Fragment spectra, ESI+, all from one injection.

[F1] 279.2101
80.948 ... 2.8;
81.070 ... 2.8 C6H9+ (loss of C15H18);
95.085 ... 3.9 C7H11+ (loss of C14H16);
155.085 ... 6.4 C12H11+ (loss of C9H16);
171.117 ... 17.4 C13H15+ (loss of C8H12);
183.117 ... 7.0 C14H15+ (loss of C7H12);
197.132 ... 7.3 C15H17+ (loss of C6H10);
209.132 ... 7.6 C16H17+ (loss of C5H10);
223.148 ... 17.1 C17H19+ (loss of C4H8);
279.210 ... 100.0 precursor
Call: Ion formula probably C21H27+. Confidence 0.65. Retention time: 4.0 min.

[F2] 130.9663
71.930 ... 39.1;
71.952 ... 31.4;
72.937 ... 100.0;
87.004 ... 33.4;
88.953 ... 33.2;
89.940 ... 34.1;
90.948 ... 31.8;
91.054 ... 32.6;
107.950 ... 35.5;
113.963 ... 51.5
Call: Reads as inorganic or metal-containing ion. Confidence 0.80. Retention time: 4.1 min.

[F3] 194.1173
58.066 ... 19.6 C3H8N+ (loss of C8H8O2);
71.952 ... 18.7;
111.968 ... 7.6;
112.966 ... 2.7;
112.978 ... 5.7;
129.979 ... 2.3;
130.989 ... 9.9;
133.101 ... 4.7 C10H13+ (loss of CH3NO2);
135.044 ... 69.9 C8H7O2+ (loss of C3H9N);
194.117 ... 100.0 precursor
Call: Likely formula C11H16NO2 ([M]+, ion C11H16NO2+). Confidence 0.81. Retention time: 4.1 min.
Possible structures for C11H16NO2 [M]+ (probability): 48% (4-carboxyphenyl)methyl-trimethylazanium, C[N+](C)(C)Cc1ccc(C(=O)O)cc1; 3% (3-carboxyphenyl)methyl-trimethylazanium, C[N+](C)(C)Cc1cccc(C(=O)O)c1; 49% none of these

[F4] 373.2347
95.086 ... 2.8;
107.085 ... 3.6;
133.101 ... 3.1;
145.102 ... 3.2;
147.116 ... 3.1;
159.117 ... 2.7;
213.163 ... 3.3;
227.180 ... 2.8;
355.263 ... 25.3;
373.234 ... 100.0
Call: Ion formula probably C21H34NaO4+. A better scan would help confirm this. Retention time: 4.1 min.

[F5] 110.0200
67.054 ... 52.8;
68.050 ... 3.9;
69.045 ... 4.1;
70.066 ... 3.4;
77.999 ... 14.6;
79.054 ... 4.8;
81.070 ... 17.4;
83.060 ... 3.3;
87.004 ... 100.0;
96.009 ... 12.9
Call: No confident formula. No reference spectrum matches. Retention time: 4.1 min.

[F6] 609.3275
124.075 ... 5.3 C7H10NO+;
140.068 ... 10.9;
180.101 ... 100.0 C10H14NO2+;
181.105 ... 12.4;
182.081 ... 3.4;
303.168 ... 36.6;
304.172 ... 4.2;
390.343 ... 2.8;
405.486 ... 2.5;
517.953 ... 3.4
Call: Likely formula C33H44N4O7 ([M+H]+, ion C33H45N4O7+). Class: Tetrapyrroles and derivatives. Confidence 0.86. Retention time: 4.2 min.
Possible structures for C33H44N4O7 [M+H]+ (probability): 30% CCC1=C(C)C(Cc2[nH]c(Cc3[nH]c(CC4NC(=O)C(C)=C4CCO)c(C)c3CCC(=O)O)c(CCC(=O)O)c2C)NC1=O; 4% CC=C1C(=O)NC(Cc2[nH]c(Cc3[nH]c(=CC4NC(=O)C(C)C4CC)c(=CO)c3CCC(=O)O)c(CCC(=O)O)c2C)C1C; 4% CCC1C(=O)NC(Cc2[nH]c(Cc3[nH]c(C=C4NC(=O)C(C)C4CC)c(C)c3CCC(=O)O)c(CCC(=O)O)c2C)C1=CO; 62% none of these

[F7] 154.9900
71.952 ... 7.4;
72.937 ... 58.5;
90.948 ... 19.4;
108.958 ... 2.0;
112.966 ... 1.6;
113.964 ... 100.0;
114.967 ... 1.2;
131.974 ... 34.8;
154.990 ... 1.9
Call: Reads as inorganic or metal-containing ion. Confidence 0.80. Retention time: 4.2 min.

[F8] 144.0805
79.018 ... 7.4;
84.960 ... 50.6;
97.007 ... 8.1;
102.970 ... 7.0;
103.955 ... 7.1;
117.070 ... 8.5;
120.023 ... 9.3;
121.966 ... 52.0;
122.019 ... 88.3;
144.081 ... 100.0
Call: Ion formula probably C10H10N+. This spectrum alone may not be enough to confirm it. Much of the strong signal is not assigned to this ion. Retention time: 4.2 min.

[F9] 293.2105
67.054 ... 33.6 C5H7+;
79.054 ... 24.8 C6H7+;
81.070 ... 36.5 C6H9+;
93.070 ... 31.1 C7H9+;
95.085 ... 38.9 C7H11+ (loss of C11H18O3);
107.085 ... 22.5 C8H11+ (loss of C10H18O3);
121.101 ... 30.6 C9H13+ (loss of C9H16O3);
168.102 ... 41.4;
275.200 ... 21.1 C18H27O2+ (loss of H2O);
293.211 ... 100.0 precursor
Call: Composition C18H29O3+; not identified further. Class: Fatty Acyls. Confidence 1.00. Retention time: 4.3 min.

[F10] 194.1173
58.066 ... 18.1 C3H8N+ (loss of C8H8O2);
71.952 ... 30.9;
111.968 ... 11.2;
112.967 ... 5.1;
112.978 ... 10.1;
129.979 ... 5.6;
130.989 ... 10.8;
135.044 ... 64.9 C8H7O2+ (loss of C3H9N);
148.977 ... 2.5;
194.117 ... 100.0 precursor
Call: Likely formula C11H16NO2 ([M]+, ion C11H16NO2+). Confidence 0.81. Retention time: 4.5 min.
Possible structures for C11H16NO2 [M]+ (probability): 48% (4-carboxyphenyl)methyl-trimethylazanium, C[N+](C)(C)Cc1ccc(C(=O)O)cc1; 3% (3-carboxyphenyl)methyl-trimethylazanium, C[N+](C)(C)Cc1cccc(C(=O)O)c1; 49% none of these

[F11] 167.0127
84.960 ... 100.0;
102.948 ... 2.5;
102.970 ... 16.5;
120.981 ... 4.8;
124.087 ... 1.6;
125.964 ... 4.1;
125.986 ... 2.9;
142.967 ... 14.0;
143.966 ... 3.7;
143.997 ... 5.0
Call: Reads as inorganic or metal-containing ion. Confidence 0.80. Retention time: 4.5 min.

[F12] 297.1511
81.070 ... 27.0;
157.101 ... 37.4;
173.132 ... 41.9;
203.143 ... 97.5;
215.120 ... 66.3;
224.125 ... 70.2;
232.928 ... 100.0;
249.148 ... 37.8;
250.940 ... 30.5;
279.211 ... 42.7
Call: Precursor loses CH4S to 249.148. By mass alone: 173.132 C13H17+, 81.070 C6H9+. No confident formula. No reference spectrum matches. Retention time: 4.5 min.

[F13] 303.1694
124.076 ... 6.7 C7H10NO+ (loss of C10H13NO2);
148.075 ... 6.7 C9H10NO+ (loss of C8H13NO2);
166.086 ... 15.9 C9H12NO2+ (loss of C8H11NO);
180.102 ... 6.8 C10H14NO2+ (loss of C7H9NO);
215.118 ... 2.3;
230.141 ... 5.3;
243.149 ... 100.0 C15H19N2O+ (loss of C2H4O2);
244.153 ... 7.1;
285.161 ... 7.7;
303.169 ... 88.9 precursor
Call: [M+H]+ of C17H22N2O3; a weak lead is CCC1=C(C)C(=O)NC1=Cc1[nH]c(C)c(CCC(=O)O)c1C or something close to it. Class: Tetrapyrroles and derivatives. Confidence 0.52. Retention time: 4.5 min.
Possible structures for C17H22N2O3 [M+H]+ (probability): 29% CCC1=C(C)C(=O)NC1=Cc1[nH]c(C)c(CCC(=O)O)c1C; 5% CCC1=C(CC)C(=Cc2[nH]cc(CCC(=O)O)c2C)NC1=O; 4% CCC1=C(C)C(=O)NC1=Cc1cc(C)c(CCCC(=O)O)[nH]1; 62% none of these

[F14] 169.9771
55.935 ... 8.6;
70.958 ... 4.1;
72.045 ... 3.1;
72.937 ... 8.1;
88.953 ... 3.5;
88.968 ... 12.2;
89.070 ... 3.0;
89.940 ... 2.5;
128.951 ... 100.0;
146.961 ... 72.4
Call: Reads as inorganic or metal-containing ion. Confidence 0.80. Retention time: 4.6 min.

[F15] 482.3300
75.026 ... 100.0 C3H7S+;
92.052 ... 9.7 C3H10NS+;
209.133 ... 8.7 C16H17+;
244.942 ... 9.4;
263.226 ... 7.6;
337.252 ... 34.9 C24H33O+ (loss of C3H15NO3S);
355.265 ... 8.6;
428.294 ... 24.5;
446.304 ... 16.8;
446.545 ... 8.7
Call: Composition C27H48NO4S+; not identified further. Class: Steroids and steroid derivatives. A better scan would help confirm this. Confidence 0.98. Retention time: 4.6 min.

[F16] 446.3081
75.026 ... 100.0 C3H7S+;
92.053 ... 25.0 C3H10NS+;
147.117 ... 6.0 C11H15+;
159.117 ... 6.0 C12H15+;
199.148 ... 7.0 C15H19+;
211.149 ... 6.2 C16H19+;
319.242 ... 7.1 C24H31+ (loss of C3H13NO2S);
337.252 ... 7.2 C24H33O+ (loss of C3H11NOS);
428.297 ... 18.6 C27H42NOS+ (loss of H2O);
446.309 ... 15.3 precursor
Call: Ion formula probably C27H44NO2S+. Confidence 0.51. Retention time: 4.6 min.
Possible structures for C27H45NO3S [M+H-H2O]+ (probability): 14% CSCCNC(=O)CCC(C)C1CCC2C3C(=O)CC4CC(O)CCC4(C)C3CCC12C (in silico); 86% none of these

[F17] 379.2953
67.055 ... 16.0 C5H7+;
72.081 ... 48.3 C4H10N+;
81.070 ... 14.6 C6H9+;
147.081 ... 11.7 C10H11O+;
163.076 ... 6.0 C10H11O2+;
245.189 ... 6.4 C17H25O+ (loss of C5H14N2O2);
344.258 ... 36.8 C22H34NO2+ (loss of H2O + NH3);
361.284 ... 100.0 C22H37N2O2+ (loss of H2O);
362.289 ... 11.5;
379.295 ... 18.6 precursor
Call: Likely formula C22H38N2O3 ([M+H]+, ion C22H39N2O3+). Confidence 0.90. Retention time: 4.6 min.

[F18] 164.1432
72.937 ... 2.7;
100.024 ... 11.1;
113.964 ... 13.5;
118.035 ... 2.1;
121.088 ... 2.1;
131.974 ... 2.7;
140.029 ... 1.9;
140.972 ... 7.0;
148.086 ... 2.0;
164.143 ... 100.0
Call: Ion formula probably C11H18N+. Another ion of the same compound would help confirm this. Retention time: 4.7 min.

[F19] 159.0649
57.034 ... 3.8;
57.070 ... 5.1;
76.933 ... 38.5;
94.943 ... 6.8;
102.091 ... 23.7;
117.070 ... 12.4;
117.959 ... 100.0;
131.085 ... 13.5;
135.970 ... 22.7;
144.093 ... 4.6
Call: Reads as inorganic or metal-containing ion. A better scan would help confirm this. Confidence 0.78. Retention time: 4.7 min.

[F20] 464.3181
65.010 ... 3.3;
75.026 ... 100.0 C3H7S+;
92.053 ... 16.3 C3H10NS+;
93.070 ... 3.1;
126.022 ... 13.6 C2H8NO3S+;
147.116 ... 4.0 C11H15+;
155.853 ... 3.7;
339.269 ... 6.6 C24H35O+ (loss of C3H11NO2S);
374.983 ... 4.2;
416.315 ... 5.2 C26H42NO3+ (loss of CH4S)
Call: Likely formula C27H45NO3S ([M+H]+, ion C27H46NO3S+). Confidence 0.81. Retention time: 4.7 min.
Possible structures for C27H45NO3S [M+H]+ (probability): 17% CSCCNC(=O)CCC(C)C1CCC2C3C(=O)CC4CC(O)CCC4(C)C3CCC12C (in silico); 83% none of these

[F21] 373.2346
109.101 ... 9.7 C8H13+;
133.101 ... 16.4 C10H13+;
135.116 ... 9.4 C10H15+;
145.101 ... 9.4 C11H13+;
147.117 ... 18.4 C11H15+;
159.117 ... 23.3 C12H15+;
161.132 ... 16.3 C12H17+;
337.250 ... 9.1;
355.262 ... 46.6;
373.235 ... 100.0 precursor
Call: Ion formula probably C21H34NaO4+. Confidence 0.50. Retention time: 4.8 min.
Possible structures for C21H34O4 [M+Na]+ (probability): 38% Tetrahydrocorticosterone, CC12CC(O)C3C(CCC4CC(O)CCC43C)C1CCC2C(=O)CO; 62% none of these

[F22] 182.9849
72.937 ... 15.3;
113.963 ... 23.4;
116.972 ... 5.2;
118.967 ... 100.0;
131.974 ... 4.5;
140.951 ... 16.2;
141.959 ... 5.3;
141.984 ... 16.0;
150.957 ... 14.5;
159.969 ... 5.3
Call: Reads as inorganic or metal-containing ion. Confidence 0.80. Retention time: 4.8 min.

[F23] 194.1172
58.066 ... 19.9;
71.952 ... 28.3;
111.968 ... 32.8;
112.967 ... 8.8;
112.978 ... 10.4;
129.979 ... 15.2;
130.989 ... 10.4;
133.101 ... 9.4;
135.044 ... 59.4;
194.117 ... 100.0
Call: Likely formula C11H16NO2 ([M]+, ion C11H16NO2+). Retention time: 4.9 min.

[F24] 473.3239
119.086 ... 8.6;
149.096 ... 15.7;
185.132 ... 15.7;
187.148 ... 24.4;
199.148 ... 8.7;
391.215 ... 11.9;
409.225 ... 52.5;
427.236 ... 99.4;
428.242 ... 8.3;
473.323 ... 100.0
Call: Ion formula probably C29H45O5+. A better scan would help confirm this. Much of the strong signal is not assigned to this ion. Retention time: 4.9 min.

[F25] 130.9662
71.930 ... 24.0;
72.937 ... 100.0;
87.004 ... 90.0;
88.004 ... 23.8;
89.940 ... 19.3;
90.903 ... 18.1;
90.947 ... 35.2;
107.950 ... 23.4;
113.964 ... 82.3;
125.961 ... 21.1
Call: Reads as inorganic or metal-containing ion. Confidence 0.80. Retention time: 4.9 min.

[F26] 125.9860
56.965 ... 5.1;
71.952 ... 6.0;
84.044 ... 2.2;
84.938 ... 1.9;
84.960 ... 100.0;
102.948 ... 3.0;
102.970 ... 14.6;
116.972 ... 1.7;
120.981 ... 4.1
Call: Probably not a sample metabolite as such: calcium adduct ion, CaC3H4NO2+. Confidence 0.65. Retention time: 5.0 min.

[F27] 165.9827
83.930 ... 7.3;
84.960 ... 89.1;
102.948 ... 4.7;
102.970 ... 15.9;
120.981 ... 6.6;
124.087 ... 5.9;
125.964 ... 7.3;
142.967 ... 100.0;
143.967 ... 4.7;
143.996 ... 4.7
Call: Reads as inorganic or metal-containing ion. Confidence 0.80. Retention time: 5.0 min.

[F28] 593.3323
124.076 ... 4.3 C7H10NO+;
136.112 ... 36.7 C9H14N+;
168.066 ... 5.3 C8H10NO3+;
177.814 ... 4.0;
180.102 ... 100.0 C10H14NO2+;
259.179 ... 18.5 C16H23N2O+;
299.175 ... 22.1 C18H23N2O2+;
300.180 ... 3.9;
303.171 ... 12.6 C17H23N2O3+;
347.160 ... 21.8 C18H23N2O5+
Call: [M+H]+ of C33H44N4O6; best candidate, uncertain: Urobilinogen, CCC1=C(C)C(Cc2[nH]c(Cc3[nH]c(CC4NC(=O)C(C)=C4CC)c(C)c3CCC(=O)O)c(CCC(=O)O)c2C)NC1=O. Class: Tetrapyrroles and derivatives. Confidence 0.61. Retention time: 5.0 min.
Possible structures for C33H44N4O6 [M+H]+ (probability): 61% Urobilinogen, CCC1=C(C)C(Cc2[nH]c(Cc3[nH]c(CC4NC(=O)C(C)=C4CC)c(C)c3CCC(=O)O)c(CCC(=O)O)c2C)NC1=O; 8% CCC1=C(C)C(Cc2[nH]c(Cc3[nH]c(CC4NC(=O)C(CC)=C4C)c(C)c3CCC(=O)O)c(CCC(=O)O)c2C)NC1=O; 31% none of these

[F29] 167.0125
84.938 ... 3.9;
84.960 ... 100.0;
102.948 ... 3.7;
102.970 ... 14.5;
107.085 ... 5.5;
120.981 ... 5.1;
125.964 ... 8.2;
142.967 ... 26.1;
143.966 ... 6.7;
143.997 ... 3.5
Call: Reads as inorganic or metal-containing ion. Confidence 0.80. Retention time: 5.1 min.

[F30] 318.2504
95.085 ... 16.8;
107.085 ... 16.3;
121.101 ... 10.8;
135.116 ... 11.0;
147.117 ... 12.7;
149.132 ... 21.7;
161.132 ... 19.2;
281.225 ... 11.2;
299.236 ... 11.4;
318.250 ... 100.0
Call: Likely formula C21H32O2 ([M+H]+, ion C21H33O2+). What was isolated is the M+1 isotope of that ion. Confidence 0.74. Retention time: 5.1 min.

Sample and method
Organism: Rattus norvegicus
MS platform: Q Exactive
Preparation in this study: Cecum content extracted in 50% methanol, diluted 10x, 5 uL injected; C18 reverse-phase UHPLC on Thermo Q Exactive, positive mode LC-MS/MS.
Sample: setting: site MI; extract: 50% MeOH; method: C18 reverse phase, positive mode, Q Exactive; material: cecum
Dataset: CMI - SEED - Cecum Metabolomics
